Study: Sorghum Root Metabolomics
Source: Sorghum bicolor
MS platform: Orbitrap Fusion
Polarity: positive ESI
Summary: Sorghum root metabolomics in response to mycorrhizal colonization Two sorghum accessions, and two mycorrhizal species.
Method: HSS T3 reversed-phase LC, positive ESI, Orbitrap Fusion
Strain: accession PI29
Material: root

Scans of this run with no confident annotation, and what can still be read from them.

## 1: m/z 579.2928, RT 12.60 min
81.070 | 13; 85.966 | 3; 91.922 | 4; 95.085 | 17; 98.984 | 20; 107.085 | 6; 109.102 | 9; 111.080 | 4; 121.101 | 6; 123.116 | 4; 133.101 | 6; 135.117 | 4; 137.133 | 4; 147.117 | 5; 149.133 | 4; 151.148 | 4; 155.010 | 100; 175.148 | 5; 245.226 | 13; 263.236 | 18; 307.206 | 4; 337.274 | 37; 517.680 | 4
Tentative composition C27H48O11P+. Class: Glycerophospholipids.
Peaks:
- m/z 263.236 C18H31O+
- m/z 245.226 C18H29+
- m/z 175.148 C13H19+
- m/z 155.010 C3H8O5P+
- m/z 151.148 C11H19+
- m/z 149.133 C11H17+
- m/z 147.117 C11H15+
- m/z 137.133 C10H17+
- m/z 135.117 C10H15+
- m/z 133.101 C10H13+
- m/z 123.116 C9H15+
- m/z 121.101 C9H13+
- m/z 109.102 C8H13+
- m/z 107.085 C8H11+
- m/z 98.984 H4O4P+
- m/z 95.085 C7H11+
- m/z 81.070 C6H9+

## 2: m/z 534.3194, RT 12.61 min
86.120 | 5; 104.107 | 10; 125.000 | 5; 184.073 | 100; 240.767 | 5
A weak lead: PC 18:2, C26H48NO8P, [M+H]+.
Peaks:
- m/z 184.073 C5H15NO4P+
- m/z 125.000 C2H6O4P+
- m/z 104.107 C5H14NO+

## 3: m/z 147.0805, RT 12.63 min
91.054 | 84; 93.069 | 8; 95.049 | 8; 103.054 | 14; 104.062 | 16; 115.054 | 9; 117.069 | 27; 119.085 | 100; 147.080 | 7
[M+H-H2O]+ of C10H12O2; best candidate, uncertain: 2,4,6-trimethylbenzoic acid, Cc1cc(C)c(C(=O)O)c(C)c1. Class: Benzene and substituted derivatives.
Structure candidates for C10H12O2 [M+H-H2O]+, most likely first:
- 53% 2,4,6-trimethylbenzoic acid, Cc1cc(C)c(C(=O)O)c(C)c1
- 47% none of these
Peaks:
- m/z 147.080 precursor
- m/z 119.085 C9H11+ loss of CO
- m/z 117.069 C9H9+ loss of CH2O
- m/z 115.054 C9H7+ loss of CH4O
- m/z 104.062 C8H8+•
- m/z 103.054 C8H7+ loss of C2H4O
- m/z 95.049 C6H7O+ loss of C4H4
- m/z 93.069 C7H9+ loss of C3H2O
- m/z 91.054 C7H7+ loss of C3H4O

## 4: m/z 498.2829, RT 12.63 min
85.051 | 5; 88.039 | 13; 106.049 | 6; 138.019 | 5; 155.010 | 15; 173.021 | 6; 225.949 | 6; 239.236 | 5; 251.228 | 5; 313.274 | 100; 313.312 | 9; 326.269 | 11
Probably LPS 16:0, C22H44NO9P, as [M+H]+.
Peaks:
- m/z 326.269 C19H36NO3+
- m/z 313.274 C19H37O3+
- m/z 239.236 C16H31O+
- m/z 173.021 C3H10O6P+
- m/z 155.010 C3H8O5P+
- m/z 106.049 C3H8NO3+
- m/z 88.039 C3H6NO2+

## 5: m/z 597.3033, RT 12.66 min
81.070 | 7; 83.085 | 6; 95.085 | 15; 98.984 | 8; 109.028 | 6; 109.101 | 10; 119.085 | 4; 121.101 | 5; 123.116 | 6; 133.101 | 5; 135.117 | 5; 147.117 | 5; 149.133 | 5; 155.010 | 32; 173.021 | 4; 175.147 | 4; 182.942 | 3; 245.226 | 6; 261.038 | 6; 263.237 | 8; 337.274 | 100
Composition C27H50O12P+; not identified further.

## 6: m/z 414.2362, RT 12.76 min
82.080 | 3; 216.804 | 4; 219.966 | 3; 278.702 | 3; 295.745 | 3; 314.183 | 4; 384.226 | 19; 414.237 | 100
Composition C21H33N3NaO4+; not identified further. This ion alone may not settle the call.

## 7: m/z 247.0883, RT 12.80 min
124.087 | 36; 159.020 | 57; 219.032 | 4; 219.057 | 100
[M+H]+ of C14H15O2P; best candidate, uncertain: ethyl diphenylphosphinate, CCOP(=O)(c1ccccc1)c1ccccc1. Class: Benzene and substituted derivatives.
Structure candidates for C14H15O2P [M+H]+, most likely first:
- 54% ethyl diphenylphosphinate, CCOP(=O)(c1ccccc1)c1ccccc1
- 46% none of these
Peaks:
- m/z 219.057 C12H12O2P+ loss of C2H4

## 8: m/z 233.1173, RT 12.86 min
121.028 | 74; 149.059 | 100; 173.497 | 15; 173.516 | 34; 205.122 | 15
Composition C14H17O3+; not identified further. Class: Organooxygen compounds.
Peaks:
- m/z 205.122 C13H17O2+ loss of CO
- m/z 149.059 C9H9O2+ loss of C5H8O
- m/z 121.028 C7H5O2+

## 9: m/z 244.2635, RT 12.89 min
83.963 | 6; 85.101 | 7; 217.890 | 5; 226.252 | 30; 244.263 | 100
C15H34NO+; most likely C15H33NO as [M+H]+. No structure assigned.
Peaks:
- m/z 244.263 precursor
- m/z 226.252 C15H32N+ loss of H2O
- m/z 85.101 C6H13+

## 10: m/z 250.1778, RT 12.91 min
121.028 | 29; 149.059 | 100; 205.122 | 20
Composition C13H25NNaO2+; not identified further. This ion alone may not settle the call. Some main peaks are unassigned, so the spectrum may be mixed.

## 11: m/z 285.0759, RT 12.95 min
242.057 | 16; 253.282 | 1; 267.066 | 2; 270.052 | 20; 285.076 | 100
[M+H]+ of C16H12O5; a weak lead is Acacetin, COc1ccc(-c2cc(=O)c3c(O)cc(O)cc3o2)cc1 or something close to it.
Structure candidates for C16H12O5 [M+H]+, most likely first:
- 21% Acacetin, COc1ccc(-c2cc(=O)c3c(O)cc(O)cc3o2)cc1
- 8% Genkwanin, COc1cc(O)c2c(=O)cc(-c3ccc(O)cc3)oc2c1
- 71% none of these
Peaks:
- m/z 285.076 precursor
- m/z 270.052 C15H10O5+•
- m/z 242.057 C14H10O4+•

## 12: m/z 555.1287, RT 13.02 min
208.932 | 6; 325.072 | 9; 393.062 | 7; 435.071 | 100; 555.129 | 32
Tentative composition C31H23O10+.

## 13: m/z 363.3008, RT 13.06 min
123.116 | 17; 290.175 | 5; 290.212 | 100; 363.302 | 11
C22H39N2O2+; most likely C22H38N2O2 as [M+H]+. No structure assigned.
Structure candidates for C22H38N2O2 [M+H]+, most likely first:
- 13% CCOC(=O)C(CCN(CC)CC)(CCN(CC)CC)c1ccccc1
- 87% none of these
Peaks:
- m/z 363.302 precursor
- m/z 290.212 C18H28NO2+ loss of C4H11N
- m/z 123.116 C9H15+

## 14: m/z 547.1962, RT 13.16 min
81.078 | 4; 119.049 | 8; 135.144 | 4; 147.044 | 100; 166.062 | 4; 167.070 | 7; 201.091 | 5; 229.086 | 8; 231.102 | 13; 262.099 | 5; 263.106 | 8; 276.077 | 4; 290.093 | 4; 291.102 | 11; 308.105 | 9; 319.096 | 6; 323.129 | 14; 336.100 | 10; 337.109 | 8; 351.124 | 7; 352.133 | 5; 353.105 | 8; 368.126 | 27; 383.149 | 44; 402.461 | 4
C31H31O9+; most likely C31H30O9 as [M+H]+. No structure assigned.
Peaks:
- m/z 383.149 C22H23O6+
- m/z 319.096 C20H15O4+
- m/z 263.106 C18H15O2+
- m/z 231.102 C14H15O3+
- m/z 229.086 C14H13O3+
- m/z 201.091 C13H13O2+
- m/z 167.070 C9H11O3+
- m/z 147.044 C9H7O2+
- m/z 119.049 C8H7O+

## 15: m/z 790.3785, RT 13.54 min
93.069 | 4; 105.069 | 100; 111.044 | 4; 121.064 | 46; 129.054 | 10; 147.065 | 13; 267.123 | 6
Low-mass fragments fit 147.065 C6H11O4+, 129.054 C6H9O3+, 121.064 C8H9O+, 105.069 C8H9+.

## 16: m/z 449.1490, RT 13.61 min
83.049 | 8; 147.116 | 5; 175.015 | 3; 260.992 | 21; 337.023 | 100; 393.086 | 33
C19H31O8P2+; most likely C19H30O8P2 as [M+H]+. No structure assigned.
Structure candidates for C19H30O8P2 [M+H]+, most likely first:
- 51% CC(C)(C)c1ccc(OP2(=O)OCC3(COP(=O)(O)OC3)CO2)c(C(C)(C)C)c1
- 49% none of these
Peaks:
- m/z 393.086 C15H23O8P2+ loss of C4H8
- m/z 337.023 C11H15O8P2+
- m/z 260.992 C5H11O8P2+
- m/z 147.116 C11H15+
- m/z 83.049 C5H7O+
